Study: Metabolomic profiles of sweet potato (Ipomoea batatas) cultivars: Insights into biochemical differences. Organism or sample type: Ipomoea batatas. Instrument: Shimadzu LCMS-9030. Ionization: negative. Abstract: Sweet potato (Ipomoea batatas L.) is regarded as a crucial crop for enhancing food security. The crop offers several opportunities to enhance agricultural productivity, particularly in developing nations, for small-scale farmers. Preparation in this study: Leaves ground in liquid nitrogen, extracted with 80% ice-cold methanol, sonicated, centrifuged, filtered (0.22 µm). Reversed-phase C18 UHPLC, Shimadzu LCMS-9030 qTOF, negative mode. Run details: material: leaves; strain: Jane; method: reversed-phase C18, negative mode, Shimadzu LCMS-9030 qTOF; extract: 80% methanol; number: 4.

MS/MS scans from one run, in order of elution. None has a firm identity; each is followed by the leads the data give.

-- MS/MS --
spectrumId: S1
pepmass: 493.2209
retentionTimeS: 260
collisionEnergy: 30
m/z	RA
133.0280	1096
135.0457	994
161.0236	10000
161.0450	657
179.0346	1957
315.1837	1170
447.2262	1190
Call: No formula scored well. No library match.

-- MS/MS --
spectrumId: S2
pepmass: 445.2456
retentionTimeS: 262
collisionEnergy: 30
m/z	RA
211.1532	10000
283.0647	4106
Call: Ion formula probably C22H37O9-. Another ion of the same compound would help confirm this. Some main peaks are unassigned, so the spectrum may be mixed.

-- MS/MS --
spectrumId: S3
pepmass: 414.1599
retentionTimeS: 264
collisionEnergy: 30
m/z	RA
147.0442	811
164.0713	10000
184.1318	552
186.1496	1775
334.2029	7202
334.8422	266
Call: C19H28NO7S-; most likely C19H29NO7S as [M-H]-. No structure assigned. Likely class: Carboxylic acids and derivatives. Estimated probability 0.89.
Peak assignments: 147.0442 = C9H7O2-; 164.0713 = C9H10NO2-; 186.1496 = C10H20NO2-; 334.2029 = C19H28NO4- loss of SO3
Structure candidates for C19H29NO7S [M-H]-, most likely first: O=C(CCCCCCCCCOS(=O)(=O)O)NC(Cc1ccccc1)C(=O)O (in silico), p=0.14; something else, p=0.86

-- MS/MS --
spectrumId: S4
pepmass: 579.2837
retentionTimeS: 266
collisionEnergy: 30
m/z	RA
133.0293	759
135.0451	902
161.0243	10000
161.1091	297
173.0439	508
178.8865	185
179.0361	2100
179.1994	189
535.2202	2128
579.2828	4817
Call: Tentatively CC(C)C1(O)CCC2(C)C(OC3OC(COC(=O)C=Cc4ccc(O)c(O)c4)C(O)C(O)C3O)CCC(C)(O)C2C1 or a related isomer (C30H44O11, [M-H]-). Likely class: Prenol lipids. Estimated probability 0.51.
Peak assignments: 133.0293 = C8H5O2-; 135.0451 = C8H7O2-; 161.0243 = C9H5O3-; 535.2202 = C27H35O11- loss of C3H8; 579.2828 = C30H43O11- precursor
Structure candidates for C30H44O11 [M-H]-, most likely first: CC(C)C1(O)CCC2(C)C(OC3OC(COC(=O)C=Cc4ccc(O)c(O)c4)C(O)C(O)C3O)CCC(C)(O)C2C1, p=0.32; CC(C)C1CCC2(C)C(O)CCC(C)(O)C2C1OC1OC(COC(=O)C=Cc2ccc(O)c(O)c2)C(O)C(O)C1O (in silico), p=0.04; something else, p=0.64

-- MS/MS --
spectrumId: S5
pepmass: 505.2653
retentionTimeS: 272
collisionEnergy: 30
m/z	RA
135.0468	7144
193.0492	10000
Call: Ion formula probably C24H41O11-. This scan alone may not settle the call.

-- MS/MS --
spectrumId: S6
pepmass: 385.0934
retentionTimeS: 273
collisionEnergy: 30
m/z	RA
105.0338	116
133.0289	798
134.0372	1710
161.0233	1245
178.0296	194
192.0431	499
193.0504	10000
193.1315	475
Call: C20H17O8-; most likely C20H18O8 as [M-H]-. No structure assigned. Estimated probability 0.86.
Peak assignments: 133.0289 = C8H5O2-; 134.0372 = C8H6O2-•; 161.0233 = C9H5O3-; 193.0504 = C10H9O4- loss of C10H8O4
Structure candidates for C20H18O8 [M-H]-, most likely first: COC(=O)C=Cc1ccc2c(c1)OC(C(=O)OC)C(c1ccc(O)c(O)c1)O2, p=0.17; COC(=O)C=Cc1ccc2c(c1)OC(c1ccc(O)c(O)c1)C(C(=O)OC)O2, p=0.05; something else, p=0.78

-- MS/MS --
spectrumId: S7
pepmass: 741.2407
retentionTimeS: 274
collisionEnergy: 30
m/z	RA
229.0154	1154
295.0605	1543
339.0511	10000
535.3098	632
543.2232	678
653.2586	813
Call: Ranked ion formulas (unconfirmed): C29H47N2O16P2- (100% of fragment height). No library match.

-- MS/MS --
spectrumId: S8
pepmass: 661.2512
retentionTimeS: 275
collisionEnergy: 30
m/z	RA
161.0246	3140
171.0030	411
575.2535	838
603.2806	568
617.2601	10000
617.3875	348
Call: Ion formula probably C33H41O14-. Estimated probability 0.78.
Peak assignments: 161.0246 = C9H5O3-; 617.2601 = C32H41O12- loss of CO2

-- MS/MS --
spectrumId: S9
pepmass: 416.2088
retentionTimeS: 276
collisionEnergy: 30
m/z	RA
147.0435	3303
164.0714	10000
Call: Composition C23H30NO6-; not identified further. Estimated probability 0.94.
Peak assignments: 164.0714 = C9H10NO2-

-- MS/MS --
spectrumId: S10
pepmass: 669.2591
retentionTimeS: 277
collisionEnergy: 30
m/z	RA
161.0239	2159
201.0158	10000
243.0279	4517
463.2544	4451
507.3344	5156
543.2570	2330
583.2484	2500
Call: Ranked ion formulas (unconfirmed): C32H47O11P2- (100% of fragment height). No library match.

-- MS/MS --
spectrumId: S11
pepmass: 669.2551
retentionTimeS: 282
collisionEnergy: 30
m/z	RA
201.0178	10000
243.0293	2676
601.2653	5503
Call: Ion formula probably C33H42NaO13-. Another ion of the same compound would help confirm this.

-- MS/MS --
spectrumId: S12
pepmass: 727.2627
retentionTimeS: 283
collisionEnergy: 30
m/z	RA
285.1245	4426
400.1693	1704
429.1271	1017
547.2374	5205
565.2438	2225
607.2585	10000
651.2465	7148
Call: Ranked ion formulas (unconfirmed): C38H39N4O11- (100% of fragment height). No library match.

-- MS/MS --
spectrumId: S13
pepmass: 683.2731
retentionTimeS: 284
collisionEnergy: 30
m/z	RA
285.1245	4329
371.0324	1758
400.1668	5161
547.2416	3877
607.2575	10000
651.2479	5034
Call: Ranked ion formulas (unconfirmed): C37H39N4O9- (100% of fragment height). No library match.

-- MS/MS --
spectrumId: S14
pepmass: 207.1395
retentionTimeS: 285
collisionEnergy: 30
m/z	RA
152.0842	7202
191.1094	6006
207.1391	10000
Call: Ion formula probably C13H19O2-. Estimated probability 0.82.
Peak assignments: 152.0842 = C9H12O2-•; 207.1391 = C13H19O2- precursor
Structure candidates for C13H20O2 [M-H]-, most likely first: CC(C)=CCC1=C(O)CC(C)(C)CC1=O (in silico), p=0.04; 2,2,7,7-tetramethyl-3,4,6,8-tetrahydrochromen-5-one, CC1(C)CC(=O)C2=C(C1)OC(C)(C)CC2, p=0.03; 5,5-dimethyl-4-(3-methylbut-2-enyl)cyclohexane-1,3-dione, CC(C)=CCC1C(=O)CC(=O)CC1(C)C, p=0.03; something else, p=0.90

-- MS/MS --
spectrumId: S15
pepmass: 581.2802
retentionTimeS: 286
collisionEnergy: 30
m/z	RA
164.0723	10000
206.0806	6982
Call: Ion formula probably C30H43O11-. What was isolated is the M+2 isotope of that ion.

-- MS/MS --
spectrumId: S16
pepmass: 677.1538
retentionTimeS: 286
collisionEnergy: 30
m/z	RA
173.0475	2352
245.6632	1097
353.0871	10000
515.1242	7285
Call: Composition C34H29O15-; not identified further. This scan alone may not settle the call.

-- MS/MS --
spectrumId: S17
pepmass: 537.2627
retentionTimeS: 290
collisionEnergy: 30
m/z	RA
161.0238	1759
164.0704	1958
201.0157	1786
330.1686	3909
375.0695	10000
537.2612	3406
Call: Ion formula probably C30H37N2O7-. This scan alone may not settle the call. The spectrum may be mixed.

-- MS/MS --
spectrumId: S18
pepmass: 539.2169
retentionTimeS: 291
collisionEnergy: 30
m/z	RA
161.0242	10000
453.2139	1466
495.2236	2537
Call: C26H35O12-; most likely C26H36O12 as [M-H]-. No structure assigned. This scan alone may not settle the call. Estimated probability 0.90.
Peak assignments: 161.0242 = C9H5O3-; 453.2139 = C23H33O9- loss of C3H2O3; 495.2236 = C25H35O10- loss of CO2

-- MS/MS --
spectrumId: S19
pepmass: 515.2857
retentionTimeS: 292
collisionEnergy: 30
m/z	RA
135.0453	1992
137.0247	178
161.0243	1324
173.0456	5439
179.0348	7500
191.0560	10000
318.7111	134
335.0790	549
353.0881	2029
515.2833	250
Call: Ranked ion formulas (unconfirmed): C26H43O10- (82% of fragment height). Top candidate: [M-H]- of C26H44O10. Assuming C26H43O10-: fragments: 191.0560 C7H11O6-, 179.0348 C9H7O4-, 173.0456 C7H9O5-, 161.0243 C9H5O3-, 135.0453 C8H7O2-. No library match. The spectrum may be mixed.

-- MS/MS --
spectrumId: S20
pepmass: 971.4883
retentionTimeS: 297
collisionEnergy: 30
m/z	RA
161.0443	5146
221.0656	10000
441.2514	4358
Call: Ion formula probably C48H75O20-. This scan alone may not settle the call. Estimated probability 0.73.
Peak assignments: 161.0443 = C6H9O5-; 221.0656 = C8H13O7-
Structure candidates for C47H74O18 [M+HCOO]-, most likely first: Purpurea glycoside A, CC1OC(OC2C(C)OC(OC3CCC4(C)C(CCC5C4CCC4(C)C(C6=CC(=O)OC6)CCC54O)C3)CC2OC2CC(OC3OC(CO)C(O)C(O)C3O)C(O)C(C)O2)CC(O)C1O, p=0.26; something else, p=0.74

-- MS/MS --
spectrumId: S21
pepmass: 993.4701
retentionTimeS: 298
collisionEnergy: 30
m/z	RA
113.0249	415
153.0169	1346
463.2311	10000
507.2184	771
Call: Ion formula probably C48H74NaO20-. Another ion of the same compound would help confirm this. Estimated probability 0.73.
Peak assignments: 113.0249 = C5H5O3-; 153.0169 = C5H6NaO4-

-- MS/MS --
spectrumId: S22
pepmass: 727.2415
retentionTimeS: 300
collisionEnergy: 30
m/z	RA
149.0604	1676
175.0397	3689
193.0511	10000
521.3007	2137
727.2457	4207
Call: C40H39O13-; most likely C40H40O13 as [M-H]-. No structure assigned. Estimated probability 0.78.
Peak assignments: 149.0604 = C9H9O2-; 175.0397 = C10H7O3-; 193.0511 = C10H9O4-; 727.2457 = C40H39O13- precursor

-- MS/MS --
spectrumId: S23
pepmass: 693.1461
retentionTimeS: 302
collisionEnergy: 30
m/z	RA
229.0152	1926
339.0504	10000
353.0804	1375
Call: C34H29O16-; most likely C34H30O16 as [M-H]-. No structure assigned. This scan alone may not settle the call. Estimated probability 0.89.
Peak assignments: 339.0504 = C18H11O7-; 353.0804 = C23H13O4-

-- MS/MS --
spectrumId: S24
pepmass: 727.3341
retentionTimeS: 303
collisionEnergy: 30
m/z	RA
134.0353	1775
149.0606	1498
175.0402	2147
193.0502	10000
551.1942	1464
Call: Ion formula probably C39H51O13-. Likely class: Steroids and steroid derivatives. Estimated probability 0.89. The spectrum may be mixed.
Peak assignments: 149.0606 = C9H9O2-; 175.0402 = C10H7O3-; 193.0502 = C10H9O4-

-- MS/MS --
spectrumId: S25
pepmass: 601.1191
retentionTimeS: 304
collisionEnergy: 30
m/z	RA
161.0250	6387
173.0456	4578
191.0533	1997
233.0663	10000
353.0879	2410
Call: C28H25O15-; most likely C28H26O15 as [M-H]-. No structure assigned. Likely class: Carboxylic acids and derivatives. Estimated probability 0.92.
Peak assignments: 161.0250 = C9H5O3-; 173.0456 = C7H9O5-; 233.0663 = C9H13O7-; 353.0879 = C16H17O9-
Structure candidates for C28H26O15 [M-H]-, most likely first: O=C(O)CC(=O)OC1C(OC(=O)C=Cc2ccc(O)c(O)c2)CC(O)(C(=O)O)CC1OC(=O)C=Cc1ccc(O)c(O)c1, p=0.12; O=C(O)CC(=O)OC1CC(O)(C(=O)O)CC(OC(=O)C=Cc2ccc(O)c(O)c2)C1OC(=O)C=Cc1ccc(O)c(O)c1, p=0.09; COC(=O)C(=O)OC1(C(=O)O)CC(OC(=O)C=Cc2ccc(O)c(O)c2)C(O)C(OC(=O)C=Cc2ccc(O)c(O)c2)C1, p=0.09; O=C(O)CC(=O)OC1C(O)CC(OC(=O)C=Cc2ccc(O)c(O)c2)(C(=O)O)CC1OC(=O)C=Cc1ccc(O)c(O)c1, p=0.07; something else, p=0.63
